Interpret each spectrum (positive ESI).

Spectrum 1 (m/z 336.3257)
95.085 [255] C7H11+, 97.101 [180] C7H13+, 109.101 [239] C8H13+, 111.117 [105] C8H15+, 114.091 [109] C6H12NO+, 121.101 [135] C9H13+, 123.117 [179] C9H15+, 128.107 [114] C7H14NO+, 133.101 [75] C10H13+, 135.117 [152] C10H15+, 137.132 [117] C10H17+ (loss of C12H25NO), 142.123 [93] C8H16NO+ (loss of C14H26), 147.117 [96] C11H15+ (loss of C11H27NO), 149.133 [110] C11H17+ (loss of C11H25NO), 151.148 [89] C11H19+ (loss of C11H23NO), 156.138 [80] C9H18NO+ (loss of C13H24), 161.133 [94] C12H17+ (loss of C10H25NO), 163.148 [78] C12H19+ (loss of C10H23NO), 170.154 [70] C10H20NO+ (loss of C12H22), 175.148 [86] C13H19+ (loss of C9H23NO), 177.164 [62] C13H21+ (loss of C9H21NO), 184.170 [62] C11H22NO+ (loss of C11H20), 189.164 [68], 191.179 [64] C14H23+ (loss of C8H19NO), 205.195 [75] C15H25+ (loss of C7H17NO), 301.289 [566] C22H37+ (loss of H2O + NH3), 319.300 [999] C22H39O+ (loss of NH3), 336.326 [704] C22H42NO+ precursor
Tentatively the lipid FA 22:2 amide (C22H41NO, [M+H]+). Eluted at 12.1 min.

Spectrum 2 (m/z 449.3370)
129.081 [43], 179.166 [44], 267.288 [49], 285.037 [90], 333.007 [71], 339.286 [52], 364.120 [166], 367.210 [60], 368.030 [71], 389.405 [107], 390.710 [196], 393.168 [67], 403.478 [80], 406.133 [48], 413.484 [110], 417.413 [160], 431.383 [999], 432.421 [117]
Best ion formula, uncertain: C26H45N2O4+. A better scan would help confirm this. Some main peaks are unassigned, so the spectrum may be mixed. Eluted at 12.2 min.

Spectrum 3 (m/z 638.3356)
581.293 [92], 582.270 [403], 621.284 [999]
Best ion formula, uncertain: C33H54NO7P2+. Another ion of the same compound would help confirm this. Some main peaks are unassigned, so the spectrum may be mixed. Eluted at 12.3 min.

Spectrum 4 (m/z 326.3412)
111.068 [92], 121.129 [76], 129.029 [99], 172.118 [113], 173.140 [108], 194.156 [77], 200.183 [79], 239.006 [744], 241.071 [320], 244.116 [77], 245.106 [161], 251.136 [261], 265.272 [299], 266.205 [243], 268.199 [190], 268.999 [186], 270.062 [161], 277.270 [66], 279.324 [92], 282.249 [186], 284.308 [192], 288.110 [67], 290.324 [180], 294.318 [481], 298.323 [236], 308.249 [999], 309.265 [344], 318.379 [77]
Best ion formula, uncertain: C21H44NO+. A better scan would help confirm this. Some main peaks are unassigned, so the spectrum may be mixed. Eluted at 12.4 min.

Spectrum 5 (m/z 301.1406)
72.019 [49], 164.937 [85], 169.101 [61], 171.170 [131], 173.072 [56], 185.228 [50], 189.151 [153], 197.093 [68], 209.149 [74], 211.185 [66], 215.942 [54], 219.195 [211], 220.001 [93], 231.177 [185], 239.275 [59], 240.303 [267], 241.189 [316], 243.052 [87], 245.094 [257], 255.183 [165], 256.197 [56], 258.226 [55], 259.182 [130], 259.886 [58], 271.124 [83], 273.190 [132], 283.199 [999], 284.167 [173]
Ion formula C16H22NaO4+; adduct and structure open. Another ion of the same compound would help confirm this. Some main peaks are unassigned, so the spectrum may be mixed. Eluted at 12.5 min.

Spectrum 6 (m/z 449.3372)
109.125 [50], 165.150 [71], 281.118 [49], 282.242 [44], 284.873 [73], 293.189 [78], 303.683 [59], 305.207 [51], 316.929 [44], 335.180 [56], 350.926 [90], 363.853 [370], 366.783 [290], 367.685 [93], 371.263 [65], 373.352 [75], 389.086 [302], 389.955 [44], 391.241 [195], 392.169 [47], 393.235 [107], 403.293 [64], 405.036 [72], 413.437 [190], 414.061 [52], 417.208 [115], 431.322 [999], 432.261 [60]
Best ion formula, uncertain: C26H45N2O4+. A better scan would help confirm this. Some main peaks are unassigned, so the spectrum may be mixed. Eluted at 12.5 min.

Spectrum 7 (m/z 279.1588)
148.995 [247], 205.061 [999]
Ion formula C16H23O4+; adduct and structure open. A better scan would help confirm this. Some main peaks are unassigned, so the spectrum may be mixed. Eluted at 12.6 min.

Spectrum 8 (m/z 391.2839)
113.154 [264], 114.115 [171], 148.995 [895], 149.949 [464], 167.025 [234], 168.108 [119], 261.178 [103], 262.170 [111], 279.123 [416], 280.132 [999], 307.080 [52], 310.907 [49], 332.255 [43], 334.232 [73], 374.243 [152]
Best ion formula, uncertain: C24H39O4+. A better scan would help confirm this. Some main peaks are unassigned, so the spectrum may be mixed. Eluted at 12.6 min.

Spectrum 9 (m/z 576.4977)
279.174 [384] C20H23O+, 489.383 [57], 541.530 [54], 558.602 [102], 559.470 [999] C36H63O4+ (loss of NH3)
Best ion formula, uncertain: C36H66NO4+. A better scan would help confirm this. Eluted at 12.7 min.

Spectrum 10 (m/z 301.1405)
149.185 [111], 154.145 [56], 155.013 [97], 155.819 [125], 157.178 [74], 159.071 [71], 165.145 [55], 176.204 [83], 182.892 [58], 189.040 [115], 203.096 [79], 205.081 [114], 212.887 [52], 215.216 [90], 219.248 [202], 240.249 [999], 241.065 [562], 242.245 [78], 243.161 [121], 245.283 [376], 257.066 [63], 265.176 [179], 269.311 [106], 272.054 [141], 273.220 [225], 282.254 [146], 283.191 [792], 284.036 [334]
Best ion formula, uncertain: C16H22NaO4+. A better scan would help confirm this. Some main peaks are unassigned, so the spectrum may be mixed. Eluted at 12.9 min.

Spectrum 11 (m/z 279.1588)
95.085 [42] C7H11+ (loss of C9H12O4), 149.023 [999] C8H5O3+ (loss of C8H18O), 220.970 [49]
Ion C16H23O4+, likely [M+H]+ of C16H22O4; structure open. Likely class: Benzene and substituted derivatives. Eluted at 12.9 min.
Candidates for C16H22O4 [M+H]+, with the chance of each: Dibutyl phthalate, CCCCOC(=O)c1ccccc1C(=O)OCCCC, p=0.30 | Diisobutyl phthalate, CC(C)COC(=O)c1ccccc1C(=O)OCC(C)C, p=0.11 | MEHP, CCCCC(CC)COC(=O)c1ccccc1C(=O)O, p=0.08 | Octyl hydrogen phthalate, CCCCCCCCOC(=O)c1ccccc1C(=O)O, p=0.05 | not listed, p=0.46

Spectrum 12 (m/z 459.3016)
291.114 [315] C16H20O3P+ (loss of C12H24), 347.177 [999] C20H28O3P+ (loss of C8H16), 403.239 [110] C24H36O3P+ (loss of C4H8)
Best ion formula, uncertain: C28H44O3P+. Likely class: Benzene and substituted derivatives. Eluted at 13.1 min.
Candidates for C28H43O3P [M+H]+, with the chance of each: bis(2,4-ditert-butylphenyl) hydrogen phosphite, CC(C)(C)c1ccc(OP(O)Oc2ccc(C(C)(C)C)cc2C(C)(C)C)c(C(C)(C)C)c1, p=0.45 | not listed, p=0.55

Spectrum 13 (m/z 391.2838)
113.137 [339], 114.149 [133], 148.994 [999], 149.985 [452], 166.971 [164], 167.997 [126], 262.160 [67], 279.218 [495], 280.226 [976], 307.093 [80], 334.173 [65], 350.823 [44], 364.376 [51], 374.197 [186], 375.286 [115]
Ion formula C24H39O4+; adduct and structure open. A better scan would help confirm this. Some main peaks are unassigned, so the spectrum may be mixed. Eluted at 13.1 min.

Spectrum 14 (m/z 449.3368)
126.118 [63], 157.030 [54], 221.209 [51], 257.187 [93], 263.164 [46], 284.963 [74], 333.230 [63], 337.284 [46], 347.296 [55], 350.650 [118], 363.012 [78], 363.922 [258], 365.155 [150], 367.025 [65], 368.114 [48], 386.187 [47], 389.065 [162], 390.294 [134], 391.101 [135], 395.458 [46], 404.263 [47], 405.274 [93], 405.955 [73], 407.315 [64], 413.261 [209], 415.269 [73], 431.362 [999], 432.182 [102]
Best ion formula, uncertain: C26H45N2O4+. A better scan would help confirm this. Some main peaks are unassigned, so the spectrum may be mixed. Eluted at 13.2 min.

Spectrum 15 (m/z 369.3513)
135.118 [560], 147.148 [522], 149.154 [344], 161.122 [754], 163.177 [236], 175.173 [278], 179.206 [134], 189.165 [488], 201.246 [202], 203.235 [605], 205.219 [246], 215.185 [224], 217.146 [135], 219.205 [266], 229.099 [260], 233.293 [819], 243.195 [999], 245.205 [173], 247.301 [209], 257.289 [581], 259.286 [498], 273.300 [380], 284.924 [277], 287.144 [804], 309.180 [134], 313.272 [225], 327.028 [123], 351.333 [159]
Ion formula C27H45+; adduct and structure open. A better scan would help confirm this. Some main peaks are unassigned, so the spectrum may be mixed. Eluted at 13.3 min.

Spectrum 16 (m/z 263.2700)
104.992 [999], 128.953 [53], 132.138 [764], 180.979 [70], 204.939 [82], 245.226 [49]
Best ion formula, uncertain: C14H35N2O2+. A better scan would help confirm this. Some main peaks are unassigned, so the spectrum may be mixed. Eluted at 13.4 min.

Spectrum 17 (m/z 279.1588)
149.023 [999] C8H5O3+ (loss of C8H18O)
Ion C16H23O4+, likely [M+H]+ of C16H22O4; structure open. A better scan would help confirm this. Eluted at 13.5 min.
Candidates for C16H22O4 [M+H]+, with the chance of each: Diisobutyl phthalate, CC(C)COC(=O)c1ccccc1C(=O)OCC(C)C, p=0.27 | Dibutyl phthalate, CCCCOC(=O)c1ccccc1C(=O)OCCCC, p=0.07 | Octyl hydrogen phthalate, CCCCCCCCOC(=O)c1ccccc1C(=O)O, p=0.06 | not listed, p=0.60

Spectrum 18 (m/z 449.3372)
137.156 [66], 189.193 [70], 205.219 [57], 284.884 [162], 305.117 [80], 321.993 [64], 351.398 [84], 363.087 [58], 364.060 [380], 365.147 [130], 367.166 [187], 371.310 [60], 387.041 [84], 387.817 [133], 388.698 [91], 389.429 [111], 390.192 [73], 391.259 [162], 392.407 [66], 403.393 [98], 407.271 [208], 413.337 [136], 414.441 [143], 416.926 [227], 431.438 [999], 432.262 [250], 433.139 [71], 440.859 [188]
Best ion formula, uncertain: C26H45N2O4+. A better scan would help confirm this. Some main peaks are unassigned, so the spectrum may be mixed. Eluted at 13.6 min.

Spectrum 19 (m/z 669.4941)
146.982 [135] C2H5NaO4P+, 486.428 [999], 610.420 [470] C32H62NNaO6P+ (loss of C3H9N)
Tentatively the lipid SM 30:1;O2 (C35H71N2O6P, [M+Na]+). Eluted at 13.6 min.

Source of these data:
Source: Homo sapiens
Acquired on: LTQ Velos ETD
Preparation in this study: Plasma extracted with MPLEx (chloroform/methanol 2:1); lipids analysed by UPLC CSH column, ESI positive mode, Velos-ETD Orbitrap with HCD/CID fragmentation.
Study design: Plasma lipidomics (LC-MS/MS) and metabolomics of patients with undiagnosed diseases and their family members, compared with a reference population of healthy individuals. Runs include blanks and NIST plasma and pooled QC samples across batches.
Method: LC-MS/MS lipidomics, positive mode
Clinical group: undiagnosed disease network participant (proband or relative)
Material: blood plasma
Data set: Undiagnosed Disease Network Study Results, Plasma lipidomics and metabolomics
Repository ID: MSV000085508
